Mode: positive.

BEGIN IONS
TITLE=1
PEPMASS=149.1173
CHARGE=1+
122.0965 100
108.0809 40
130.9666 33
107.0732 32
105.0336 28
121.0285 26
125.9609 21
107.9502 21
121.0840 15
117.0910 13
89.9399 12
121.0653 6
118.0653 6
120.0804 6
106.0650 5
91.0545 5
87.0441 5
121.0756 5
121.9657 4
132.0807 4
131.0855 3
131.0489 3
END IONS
Ion formula probably C7H17O3+. Retention time: 90 s.

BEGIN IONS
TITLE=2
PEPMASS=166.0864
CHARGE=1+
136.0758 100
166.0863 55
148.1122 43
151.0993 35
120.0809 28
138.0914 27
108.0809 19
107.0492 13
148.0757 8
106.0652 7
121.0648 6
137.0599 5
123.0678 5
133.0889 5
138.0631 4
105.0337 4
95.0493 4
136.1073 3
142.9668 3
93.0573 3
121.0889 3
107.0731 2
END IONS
Likely formula C9H11NO2 ([M+H]+, ion C9H12NO2+). Retention time: 94 s.
Assigned peaks: m/z 105.0337 C7H5O+ | m/z 106.0652 C7H8N+ | m/z 107.0492 C7H7O+ | m/z 108.0809 C7H10N+ | m/z 120.0809 C8H10N+ | m/z 121.0648 C8H9O+ | m/z 136.0758 C8H10NO+ | m/z 137.0599 C8H9O2+ | m/z 138.0914 C8H12NO+ | m/z 148.0757 C9H10NO+ | m/z 166.0863 C9H12NO2+ (precursor)

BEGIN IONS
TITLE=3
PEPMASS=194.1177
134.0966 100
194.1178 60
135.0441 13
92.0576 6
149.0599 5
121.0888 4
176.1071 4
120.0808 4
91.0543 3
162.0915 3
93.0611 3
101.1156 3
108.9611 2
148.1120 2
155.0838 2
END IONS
Likely formula C11H15NO2 ([M+H]+, ion C11H16NO2+). Retention time: 96 s.
Assigned peaks: m/z 134.0966 C9H12N+ | m/z 135.0441 C8H7O2+ | m/z 149.0599 C9H9O2+ | m/z 194.1178 C11H16NO2+ (precursor)

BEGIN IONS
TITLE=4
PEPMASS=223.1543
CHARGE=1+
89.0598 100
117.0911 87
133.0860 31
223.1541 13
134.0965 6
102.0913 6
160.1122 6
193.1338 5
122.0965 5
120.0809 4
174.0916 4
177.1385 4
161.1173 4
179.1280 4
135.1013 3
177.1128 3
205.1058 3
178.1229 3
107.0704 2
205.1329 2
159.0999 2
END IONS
[M+H]+ of C10H22O5; best candidate, uncertain: 3,6,9,12-Tetraoxatetradecan-1-ol, CCOCCOCCOCCOCCO. Retention time: 109 s.
Assigned peaks: m/z 89.0598 C4H9O2+ | m/z 117.0911 C6H13O2+ | m/z 133.0860 C6H13O3+ | m/z 223.1541 C10H23O5+ (precursor)
Structure candidates for C10H22O5 [M+H]+, most likely first: 3,6,9,12-Tetraoxatetradecan-1-ol, CCOCCOCCOCCOCCO: 0.54 | none of these: 0.46

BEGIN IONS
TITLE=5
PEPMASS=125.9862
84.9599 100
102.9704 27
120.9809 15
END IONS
Likely calcium adduct ion: CaC3H4NO2+. Retention time: 111 s.

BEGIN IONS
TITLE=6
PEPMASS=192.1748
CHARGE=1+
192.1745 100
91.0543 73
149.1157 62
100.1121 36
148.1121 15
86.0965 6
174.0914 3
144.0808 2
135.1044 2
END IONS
Tentatively Benzyl-triethylammonium, CC[N+](CC)(CC)Cc1ccccc1 or a related isomer (C13H22N, [M]+). Retention time: 114 s.
Assigned peaks: m/z 86.0965 C5H12N+ | m/z 91.0543 C7H7+ | m/z 100.1121 C6H14N+ | m/z 148.1121 C10H14N+ | m/z 192.1745 C13H22N+ (precursor)
Structure candidates for C13H22N [M]+, most likely first: Benzyl-triethylammonium, CC[N+](CC)(CC)Cc1ccccc1: 0.44 | none of these: 0.56

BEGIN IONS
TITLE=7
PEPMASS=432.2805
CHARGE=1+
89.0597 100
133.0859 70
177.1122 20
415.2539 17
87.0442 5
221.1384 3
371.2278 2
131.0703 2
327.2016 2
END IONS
[M+NH4]+ of C18H38O10, probably Nonaethylene glycol, OCCOCCOCCOCCOCCOCCOCCOCCOCCO. Retention time: 121 s.
Assigned peaks: m/z 87.0442 C4H7O2+ | m/z 89.0597 C4H9O2+ (piece *CCOCCO) | m/z 133.0859 C6H13O3+ (piece *CCOCCOCCO) | m/z 177.1122 C8H17O4+ (piece *CCOCCOCCOCCO) | m/z 415.2539 C18H39O10+
Structure candidates for C18H38O10 [M+NH4]+, most likely first: Nonaethylene glycol, OCCOCCOCCOCCOCCOCCOCCOCCOCCO: 0.88 | none of these: 0.12

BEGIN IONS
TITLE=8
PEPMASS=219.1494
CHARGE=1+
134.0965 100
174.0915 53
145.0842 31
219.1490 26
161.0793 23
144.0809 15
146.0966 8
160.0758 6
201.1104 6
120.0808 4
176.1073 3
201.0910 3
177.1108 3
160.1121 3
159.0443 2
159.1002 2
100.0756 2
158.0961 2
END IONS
Likely formula C13H18N2O ([M+H]+, ion C13H19N2O+). Retention time: 127 s.
Assigned peaks: m/z 120.0808 C8H10N+ | m/z 134.0965 C9H12N+ | m/z 144.0809 C10H10N+ | m/z 146.0966 C10H12N+ | m/z 160.0758 C10H10NO+ | m/z 174.0915 C11H12NO+ | m/z 219.1490 C13H19N2O+ (precursor)

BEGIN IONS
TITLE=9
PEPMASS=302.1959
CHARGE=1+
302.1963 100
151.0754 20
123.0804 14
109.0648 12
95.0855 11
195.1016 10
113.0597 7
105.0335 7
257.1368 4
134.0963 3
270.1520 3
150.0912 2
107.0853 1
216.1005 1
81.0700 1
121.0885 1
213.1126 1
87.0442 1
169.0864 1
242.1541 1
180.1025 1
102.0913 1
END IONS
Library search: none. Formula candidates: C15H28NO5+ (75% of fragment height). The first would be C15H27NO5 as [M+H]+. If C15H28NO5+: fragment formulas: 213.1126 C11H17O4+, 169.0864 C9H13O3+, 151.0754 C9H11O2+, 150.0912 C9H12NO+, 134.0963 C9H12N+, 123.0804 C8H11O+, 113.0597 C6H9O2+, 109.0648 C7H9O+, 107.0853 C8H11+, 105.0335 C7H5O+, 102.0913 C5H12NO+, 95.0855 C7H11+, 87.0442 C4H7O2+, 81.0700 C6H9+. Retention time: 129 s.

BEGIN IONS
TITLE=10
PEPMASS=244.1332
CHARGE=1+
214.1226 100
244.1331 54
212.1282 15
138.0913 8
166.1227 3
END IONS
Likely formula C15H17NO2 ([M+H]+, ion C15H18NO2+). Retention time: 130 s.
Assigned peaks: m/z 138.0913 C8H12NO+ | m/z 214.1226 C14H16NO+ | m/z 244.1331 C15H18NO2+ (precursor)

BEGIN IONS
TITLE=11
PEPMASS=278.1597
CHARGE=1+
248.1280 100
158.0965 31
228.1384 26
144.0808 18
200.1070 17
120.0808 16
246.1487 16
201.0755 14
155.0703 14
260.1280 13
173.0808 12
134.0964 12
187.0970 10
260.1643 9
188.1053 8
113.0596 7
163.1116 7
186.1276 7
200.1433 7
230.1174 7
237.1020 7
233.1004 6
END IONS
Composition C12H24NO6+; not identified further. A better scan would help confirm this. Retention time: 133 s.

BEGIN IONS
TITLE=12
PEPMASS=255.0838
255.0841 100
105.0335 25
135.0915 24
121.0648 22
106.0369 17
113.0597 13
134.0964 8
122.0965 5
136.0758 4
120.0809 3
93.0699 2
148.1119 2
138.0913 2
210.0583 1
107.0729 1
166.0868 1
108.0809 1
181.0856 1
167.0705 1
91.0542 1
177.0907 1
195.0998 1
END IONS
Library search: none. Formula candidates: C8H11N6O4+ (70% of fragment height). Low-mass fragments fit 136.0758 C8H10NO+, 135.0915 C8H11N2+, 134.0964 C9H12N+, 120.0809 C8H10N+, 113.0597 C6H9O2+, 93.0699 C7H9+. Retention time: 134 s.

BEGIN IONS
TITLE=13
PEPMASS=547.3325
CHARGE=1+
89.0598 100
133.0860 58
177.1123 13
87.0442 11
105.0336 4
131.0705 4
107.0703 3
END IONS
[M+H]+ of C24H50O13, probably dodecaethylene glycol, OCCOCCOCCOCCOCCOCCOCCOCCOCCOCCOCCOCCO. Retention time: 137 s.
Assigned peaks: m/z 87.0442 C4H7O2+ | m/z 89.0598 C4H9O2+ (piece *CCOCCO) | m/z 105.0336 C7H5O+ | m/z 133.0860 C6H13O3+ (piece *CCOCCOCCO) | m/z 177.1123 C8H17O4+ (piece *CCOCCOCCOCCO)
Structure candidates for C24H50O13 [M+H]+, most likely first: dodecaethylene glycol, OCCOCCOCCOCCOCCOCCOCCOCCOCCOCCOCCOCCO: 0.84 | none of these: 0.16

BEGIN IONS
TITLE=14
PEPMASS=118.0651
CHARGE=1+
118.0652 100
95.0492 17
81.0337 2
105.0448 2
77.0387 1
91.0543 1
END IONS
Ion formula probably C8H8N+. Retention time: 139 s.

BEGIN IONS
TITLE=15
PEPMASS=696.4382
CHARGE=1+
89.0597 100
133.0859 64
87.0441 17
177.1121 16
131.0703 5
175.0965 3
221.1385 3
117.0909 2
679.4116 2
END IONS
[M+NH4]+ of C30H62O16, probably HO-PEG15-OH, OCCOCCOCCOCCOCCOCCOCCOCCOCCOCCOCCOCCOCCOCCOCCO. Retention time: 148 s.
Assigned peaks: m/z 87.0441 C4H7O2+ | m/z 89.0597 C4H9O2+ (piece *CCOCCO) | m/z 131.0703 C6H11O3+ | m/z 133.0859 C6H13O3+ (piece *CCOCCOCCO) | m/z 177.1121 C8H17O4+ (piece *CCOCCOCCOCCO)
Structure candidates for C30H62O16 [M+NH4]+, most likely first: HO-PEG15-OH, OCCOCCOCCOCCOCCOCCOCCOCCOCCOCCOCCOCCOCCOCCOCCO: 0.89 | none of these: 0.11

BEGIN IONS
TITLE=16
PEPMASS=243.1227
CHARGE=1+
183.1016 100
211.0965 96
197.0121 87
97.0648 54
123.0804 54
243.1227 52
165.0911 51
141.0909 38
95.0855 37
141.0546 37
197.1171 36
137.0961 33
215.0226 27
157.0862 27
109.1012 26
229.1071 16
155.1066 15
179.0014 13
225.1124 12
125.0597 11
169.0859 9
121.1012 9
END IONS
Likely formula C12H18O5 ([M+H]+, ion C12H19O5+). Retention time: 149 s.
Assigned peaks: m/z 95.0855 C7H11+ | m/z 97.0648 C6H9O+ | m/z 109.1012 C8H13+ | m/z 121.1012 C9H13+ | m/z 123.0804 C8H11O+ | m/z 125.0597 C7H9O2+ | m/z 137.0961 C9H13O+ | m/z 141.0546 C7H9O3+ | m/z 141.0909 C8H13O2+ | m/z 155.1066 C9H15O2+ | m/z 157.0862 C8H13O3+ | m/z 165.0911 C10H13O2+ | m/z 169.0859 C9H13O3+ | m/z 183.1016 C10H15O3+ | m/z 197.1171 C11H17O3+ | m/z 211.0965 C11H15O4+ | m/z 225.1124 C12H17O4+ | m/z 229.1071 C11H17O5+ | m/z 243.1227 C12H19O5+ (precursor)

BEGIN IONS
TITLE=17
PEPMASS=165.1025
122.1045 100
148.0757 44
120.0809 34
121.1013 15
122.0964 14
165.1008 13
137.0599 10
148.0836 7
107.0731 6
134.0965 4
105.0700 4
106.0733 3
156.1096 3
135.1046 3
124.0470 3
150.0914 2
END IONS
Ion formula probably C9H13N2O+. Retention time: 150 s.

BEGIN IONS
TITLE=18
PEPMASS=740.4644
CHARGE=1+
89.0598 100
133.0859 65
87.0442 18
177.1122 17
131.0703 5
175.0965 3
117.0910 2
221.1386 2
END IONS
[M+NH4]+ of C32H66O17, probably HO-PEG16-OH, OCCOCCOCCOCCOCCOCCOCCOCCOCCOCCOCCOCCOCCOCCOCCOCCO. Retention time: 151 s.
Assigned peaks: m/z 87.0442 C4H7O2+ | m/z 89.0598 C4H9O2+ (piece *CCOCCO) | m/z 131.0703 C6H11O3+ | m/z 133.0859 C6H13O3+ (piece *CCOCCOCCO) | m/z 177.1122 C8H17O4+ (piece *CCOCCOCCOCCO)
Structure candidates for C32H66O17 [M+NH4]+, most likely first: HO-PEG16-OH, OCCOCCOCCOCCOCCOCCOCCOCCOCCOCCOCCOCCOCCOCCOCCOCCO: 0.84 | none of these: 0.16

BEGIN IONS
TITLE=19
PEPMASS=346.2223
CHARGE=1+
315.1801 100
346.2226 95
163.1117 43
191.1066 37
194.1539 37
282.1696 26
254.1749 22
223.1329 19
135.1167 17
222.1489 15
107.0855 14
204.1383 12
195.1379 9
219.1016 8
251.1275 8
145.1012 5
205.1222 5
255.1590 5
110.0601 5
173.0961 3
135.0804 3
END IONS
Ion formula probably C17H32NO6+. Retention time: 154 s.
Assigned peaks: m/z 107.0855 C8H11+ | m/z 110.0601 C6H8NO+ | m/z 135.1167 C10H15+ | m/z 145.1012 C11H13+ | m/z 163.1117 C11H15O+ | m/z 194.1539 C12H20NO+ | m/z 195.1379 C12H19O2+ | m/z 251.1275 C14H19O4+ | m/z 254.1749 C14H24NO3+ | m/z 255.1590 C14H23O4+ | m/z 282.1696 C15H24NO4+ | m/z 315.1801 C16H27O6+ | m/z 346.2226 C17H32NO6+ (precursor)

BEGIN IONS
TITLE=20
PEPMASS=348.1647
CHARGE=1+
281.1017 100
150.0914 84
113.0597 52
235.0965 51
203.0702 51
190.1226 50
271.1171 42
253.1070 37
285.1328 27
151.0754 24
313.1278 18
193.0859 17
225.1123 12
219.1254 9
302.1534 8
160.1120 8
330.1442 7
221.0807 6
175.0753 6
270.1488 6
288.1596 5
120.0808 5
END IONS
Ion formula probably C15H26NO8+. Retention time: 158 s.
Assigned peaks: m/z 113.0597 C6H9O2+ | m/z 120.0808 C8H10N+ | m/z 150.0914 C9H12NO+ | m/z 151.0754 C9H11O2+ | m/z 160.1120 C11H14N+ | m/z 175.0753 C11H11O2+ | m/z 190.1226 C12H16NO+ | m/z 203.0702 C12H11O3+ | m/z 221.0807 C12H13O4+ | m/z 225.1123 C12H17O4+ | m/z 235.0965 C13H15O4+ | m/z 253.1070 C13H17O5+ | m/z 271.1171 C13H19O6+ | m/z 281.1017 C14H17O6+ | m/z 285.1328 C14H21O6+ | m/z 313.1278 C15H21O7+

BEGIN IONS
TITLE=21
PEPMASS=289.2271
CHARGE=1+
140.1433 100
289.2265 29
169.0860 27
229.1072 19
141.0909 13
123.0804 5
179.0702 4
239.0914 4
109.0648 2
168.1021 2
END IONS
Likely Bupivacaine, CCCCN1CCCCC1C(=O)Nc1c(C)cccc1C or a close isomer (C18H28N2O, [M+H]+). Class: Carboxylic acids and derivatives. Retention time: 162 s.
Assigned peaks: m/z 123.0804 C8H11O+ | m/z 140.1433 C9H18N+ | m/z 289.2265 C18H29N2O+ (precursor)
Structure candidates for C18H28N2O [M+H]+, most likely first: Bupivacaine, CCCCN1CCCCC1C(=O)Nc1c(C)cccc1C: 0.44 | none of these: 0.56

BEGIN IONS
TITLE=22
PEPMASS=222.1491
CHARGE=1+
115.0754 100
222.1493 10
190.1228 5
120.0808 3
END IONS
Ion formula probably C13H20NO2+. Retention time: 162 s.
Assigned peaks: m/z 115.0754 C6H11O2+ | m/z 190.1228 C12H16NO+ | m/z 222.1493 C13H20NO2+ (precursor)

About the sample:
Sample origin: Homo sapiens
Instrument: Q Exactive
Sample metadata: extract: methanol-water (1:1); material: tooth powder; clinical group: no disease reported; method: C18 reverse phase, ESI positive, Q Exactive
Data set: phase2 1000 teeth
